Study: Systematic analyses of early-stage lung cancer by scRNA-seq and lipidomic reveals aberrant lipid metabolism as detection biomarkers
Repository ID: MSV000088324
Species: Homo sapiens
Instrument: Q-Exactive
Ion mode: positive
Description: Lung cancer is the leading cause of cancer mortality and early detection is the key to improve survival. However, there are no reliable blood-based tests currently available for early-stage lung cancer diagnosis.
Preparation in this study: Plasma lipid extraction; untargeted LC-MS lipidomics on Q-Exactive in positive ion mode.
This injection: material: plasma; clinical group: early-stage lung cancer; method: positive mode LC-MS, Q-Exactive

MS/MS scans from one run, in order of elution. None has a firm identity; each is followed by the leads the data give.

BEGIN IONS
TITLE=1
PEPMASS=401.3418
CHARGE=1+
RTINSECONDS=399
57.0709 6 C4H9+
69.0708 8 C5H9+
71.0863 8 C5H11+
81.0706 10 C6H9+
83.0864 8 C6H11+
93.0708 5 C7H9+
95.0862 21 C7H11+
97.0655 52 C6H9O+
97.1018 7 C7H13+
105.0706 5 C8H9+
107.0861 8 C8H11+
109.0653 7 C7H9O+
109.1018 12 C8H13+
119.0858 6 C9H11+
121.0653 7 C8H9O+
121.1017 6 C9H13+
123.1172 5 C9H15+
125.0602 5 C7H9O2+
133.1014 8 C10H13+
135.1171 4 C10H15+
145.1016 4 C11H13+
147.1171 6 C11H15+
149.0964 14 C10H13O+
159.1173 5 C12H15+
171.1174 4 C13H15+
175.1121 4 C12H15O+
177.1278 32 C12H17O+
207.2114 4 C15H27+
215.1433 5 C15H19O+
229.1595 4 C16H21O+
257.1903 7 C18H25O+
271.2063 4 C19H27O+
365.3215 8 C27H41+ loss of 2 H2O
383.3317 43 C27H43O+ loss of H2O
384.3350 12
401.3420 100 C27H45O2+ precursor
END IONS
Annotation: [M+H]+ of C27H44O2; best candidate, uncertain: 7-alpha-hydroxy-4-cholesten-3-one, CC(C)CCCC(C)C1CCC2C3C(O)CC4=CC(=O)CCC4(C)C3CCC12C. Class: Steroids and steroid derivatives. Estimated probability 0.53.
Chance of each structure for C27H44O2 [M+H]+: 7-alpha-hydroxy-4-cholesten-3-one, CC(C)CCCC(C)C1CCC2C3C(O)CC4=CC(=O)CCC4(C)C3CCC12C 0.53; CC(C)CCCC(C)C1CC(O)C2C3CC=C4CC(=O)CCC4(C)C3CCC12C 0.08; CC(C)CCCC(C)C1CCC2C3CC(O)C4=CC(=O)CCC4(C)C3CCC12C 0.06; CC(C)CCCC(C)C1CCC2C3CCC4=CC(=O)CCC4(C)C3C(O)CC12C 0.05; CC(C)CCCC(C)C1CCC2C3CCC4=CC(=O)CC(O)C4(C)C3CCC12C 0.04; something else 0.24

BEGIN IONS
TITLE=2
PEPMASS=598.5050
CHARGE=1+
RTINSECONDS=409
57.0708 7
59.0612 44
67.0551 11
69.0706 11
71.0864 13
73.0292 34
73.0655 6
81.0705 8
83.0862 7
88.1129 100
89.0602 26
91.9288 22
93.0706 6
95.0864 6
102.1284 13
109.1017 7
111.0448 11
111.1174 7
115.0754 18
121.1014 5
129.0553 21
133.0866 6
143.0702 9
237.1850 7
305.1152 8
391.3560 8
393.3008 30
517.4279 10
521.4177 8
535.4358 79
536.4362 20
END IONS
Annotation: Small ions: 121.1014 C9H13+, 111.1174 C8H15+, 109.1017 C8H13+, 102.1284 C6H16N+, 95.0864 C7H11+, 93.0706 C7H9+, 89.0602 C4H9O2+, 88.1129 C5H14N+, 83.0862 C6H11+, 81.0705 C6H9+, 73.0292 C3H5O2+, 71.0864 C5H11+, 69.0706 C5H9+, 67.0551 C5H7+, 59.0612 C2H7N2+, 57.0708 C4H9+. Commonly read as 89.0602 (polyethylene glycol unit), though other structures fit.

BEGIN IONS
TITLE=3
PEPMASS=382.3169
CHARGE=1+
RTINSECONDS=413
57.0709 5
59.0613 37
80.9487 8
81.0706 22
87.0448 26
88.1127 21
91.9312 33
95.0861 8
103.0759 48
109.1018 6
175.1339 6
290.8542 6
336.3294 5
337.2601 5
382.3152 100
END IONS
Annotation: Small ions: 109.1018 C8H13+, 95.0861 C7H11+, 88.1127 C5H14N+, 87.0448 C4H7O2+, 81.0706 C6H9+, 59.0613 C2H7N2+, 57.0709 C4H9+.

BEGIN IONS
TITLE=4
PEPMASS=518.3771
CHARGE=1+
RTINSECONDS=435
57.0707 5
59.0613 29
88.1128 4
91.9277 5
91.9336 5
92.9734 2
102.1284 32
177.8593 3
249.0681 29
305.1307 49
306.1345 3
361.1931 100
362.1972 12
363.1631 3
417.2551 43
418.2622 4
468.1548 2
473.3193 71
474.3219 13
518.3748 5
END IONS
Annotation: Small ions: 102.1284 C6H16N+, 59.0613 C2H7N2+, 57.0707 C4H9+.

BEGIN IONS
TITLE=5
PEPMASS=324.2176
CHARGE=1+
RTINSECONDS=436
59.0612 7
68.9430 6
73.9794 5
87.0445 8 C4H7O2+
91.9326 26
149.0234 100 C8H5O3+
151.8834 6
199.8143 6
END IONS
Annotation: Ion C18H30NO4+, likely [M+NH4]+ of C18H26O4; structure open. Estimated probability 0.77.
Chance of each structure for C18H26O4 [M+NH4]+: Dipentyl phthalate, CCCCCOC(=O)c1ccccc1C(=O)OCCCCC 0.08; 1-O-hexyl 2-O-(2-methylpropyl) benzene-1,2-dicarboxylate, CCCCCCOC(=O)c1ccccc1C(=O)OCC(C)C 0.03; 1-O-butyl 2-O-hexyl benzene-1,2-dicarboxylate, CCCCCCOC(=O)c1ccccc1C(=O)OCCCC 0.03; something else 0.86

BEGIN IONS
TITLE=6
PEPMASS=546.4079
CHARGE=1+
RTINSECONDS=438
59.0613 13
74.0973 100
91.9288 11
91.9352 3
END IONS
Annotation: Small ions: 74.0973 C4H12N+, 59.0613 C2H7N2+.

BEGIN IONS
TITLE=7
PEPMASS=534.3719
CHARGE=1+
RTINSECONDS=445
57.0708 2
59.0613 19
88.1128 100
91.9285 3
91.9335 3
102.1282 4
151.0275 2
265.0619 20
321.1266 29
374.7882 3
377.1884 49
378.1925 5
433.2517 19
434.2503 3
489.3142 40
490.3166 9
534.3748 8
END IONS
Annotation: Losses from the precursor: C2H7N to 489.3142. Small ions: 88.1128 C5H14N+, 59.0613 C2H7N2+.

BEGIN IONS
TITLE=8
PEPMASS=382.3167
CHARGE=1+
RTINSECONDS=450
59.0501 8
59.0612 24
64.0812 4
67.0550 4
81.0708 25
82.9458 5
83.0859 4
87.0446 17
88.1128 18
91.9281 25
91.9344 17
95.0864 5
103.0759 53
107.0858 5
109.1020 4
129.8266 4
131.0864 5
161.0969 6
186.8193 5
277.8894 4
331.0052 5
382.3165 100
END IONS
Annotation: Small ions: 131.0864 C10H11+, 109.1020 C8H13+, 107.0858 C8H11+, 95.0864 C7H11+, 88.1128 C5H14N+, 87.0446 C4H7O2+, 83.0859 C6H11+, 81.0708 C6H9+, 67.0550 C5H7+, 59.0612 C2H7N2+, 59.0501 C3H7O+.

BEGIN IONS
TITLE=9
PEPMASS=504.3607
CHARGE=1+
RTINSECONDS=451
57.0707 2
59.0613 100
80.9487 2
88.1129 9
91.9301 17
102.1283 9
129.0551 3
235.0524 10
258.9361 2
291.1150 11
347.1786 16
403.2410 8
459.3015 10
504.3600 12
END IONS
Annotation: Small ions: 102.1283 C6H16N+, 88.1129 C5H14N+, 59.0613 C2H7N2+.

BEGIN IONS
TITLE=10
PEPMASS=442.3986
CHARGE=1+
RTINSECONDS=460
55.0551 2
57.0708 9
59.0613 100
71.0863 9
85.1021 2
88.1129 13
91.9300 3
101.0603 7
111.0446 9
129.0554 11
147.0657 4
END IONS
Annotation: Ion formula probably C27H53O4+. The selected precursor is its M+1 isotope peak.

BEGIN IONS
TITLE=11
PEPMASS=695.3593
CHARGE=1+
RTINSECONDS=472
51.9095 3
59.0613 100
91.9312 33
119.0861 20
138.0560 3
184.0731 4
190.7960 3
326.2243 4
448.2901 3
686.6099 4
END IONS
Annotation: Small ions: 119.0861 C9H11+, 59.0613 C2H7N2+.

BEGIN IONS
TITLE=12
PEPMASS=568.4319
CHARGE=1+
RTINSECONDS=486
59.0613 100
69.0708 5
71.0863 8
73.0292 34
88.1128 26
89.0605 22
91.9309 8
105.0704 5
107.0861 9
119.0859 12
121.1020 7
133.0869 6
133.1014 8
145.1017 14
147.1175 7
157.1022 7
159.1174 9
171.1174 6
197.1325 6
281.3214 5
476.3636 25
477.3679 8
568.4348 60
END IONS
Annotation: Tentative formulas, best first: C31H58N3O6+ 0.22. Small ions: 171.1174 C13H15+, 159.1174 C12H15+, 157.1022 C12H13+, 147.1175 C11H15+, 145.1017 C11H13+, 133.1014 C10H13+, 121.1020 C9H13+, 119.0859 C9H11+, 107.0861 C8H11+, 105.0704 C8H9+, 89.0605 C4H9O2+, 88.1128 C5H14N+, 73.0292 C3H5O2+, 71.0863 C5H11+, 69.0708 C5H9+, 59.0613 C2H7N2+. Commonly read as 89.0605 (polyethylene glycol unit), though other structures fit.

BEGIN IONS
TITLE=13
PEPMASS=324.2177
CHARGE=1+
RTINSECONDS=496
59.0499 7 C3H7O+
59.0613 6
66.0592 5
70.0060 5
87.0447 10 C4H7O2+
91.9302 30
106.0653 6
149.0238 100 C8H5O3+
205.0874 8
284.2968 9
END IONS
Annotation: Ion C18H30NO4+, likely [M+NH4]+ of C18H26O4; structure open. Estimated probability 0.77.
Chance of each structure for C18H26O4 [M+NH4]+: Dipentyl phthalate, CCCCCOC(=O)c1ccccc1C(=O)OCCCCC 0.08; 1-O-hexyl 2-O-(2-methylpropyl) benzene-1,2-dicarboxylate, CCCCCCOC(=O)c1ccccc1C(=O)OCC(C)C 0.03; 1-O-butyl 2-O-hexyl benzene-1,2-dicarboxylate, CCCCCCOC(=O)c1ccccc1C(=O)OCCCC 0.03; something else 0.86

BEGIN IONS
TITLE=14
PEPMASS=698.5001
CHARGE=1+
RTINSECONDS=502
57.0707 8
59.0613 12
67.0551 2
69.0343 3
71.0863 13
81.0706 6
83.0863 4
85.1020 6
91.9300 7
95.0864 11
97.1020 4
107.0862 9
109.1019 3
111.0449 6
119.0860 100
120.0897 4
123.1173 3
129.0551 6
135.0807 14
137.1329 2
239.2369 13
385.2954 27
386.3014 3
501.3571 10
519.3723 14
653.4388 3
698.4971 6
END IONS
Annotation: Tentative formulas, best first: C42H68NO7+ 0.51. The first would be C42H67NO7 as [M+H]+. Assuming C42H68NO7+: main product ions: 519.3723 C31H51O6+, 501.3571 C31H49O5+, 385.2954 C22H41O5+, 239.2369 C16H31O+, 135.0807 C9H11O+, 129.0551 C6H9O3+, 119.0860 C9H11+, 111.0449 C6H7O2+, 107.0862 C8H11+, 95.0864 C7H11+, 85.1020 C6H13+, 81.0706 C6H9+, 71.0863 C5H11+, 57.0707 C4H9+.

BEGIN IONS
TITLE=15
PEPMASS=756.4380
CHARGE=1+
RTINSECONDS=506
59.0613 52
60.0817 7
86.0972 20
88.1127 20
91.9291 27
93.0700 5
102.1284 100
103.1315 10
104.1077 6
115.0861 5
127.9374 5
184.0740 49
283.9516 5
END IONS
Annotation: Small ions: 104.1077 C5H14NO+, 102.1284 C6H16N+, 93.0700 C7H9+, 88.1127 C5H14N+, 86.0972 C5H12N+, 60.0817 C3H10N+, 59.0613 C2H7N2+.

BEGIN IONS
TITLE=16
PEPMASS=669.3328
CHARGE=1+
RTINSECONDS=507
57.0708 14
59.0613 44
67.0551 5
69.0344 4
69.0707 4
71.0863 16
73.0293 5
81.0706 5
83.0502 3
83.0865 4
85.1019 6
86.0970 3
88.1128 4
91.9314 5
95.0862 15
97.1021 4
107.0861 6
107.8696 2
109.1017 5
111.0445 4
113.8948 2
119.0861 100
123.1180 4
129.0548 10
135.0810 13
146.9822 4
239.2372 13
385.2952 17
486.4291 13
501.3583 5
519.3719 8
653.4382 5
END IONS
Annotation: Small ions: 119.0861 C9H11+, 109.1017 C8H13+, 107.0861 C8H11+, 95.0862 C7H11+, 85.1019 C6H13+, 81.0706 C6H9+, 71.0863 C5H11+, 59.0613 C2H7N2+, 57.0708 C4H9+.
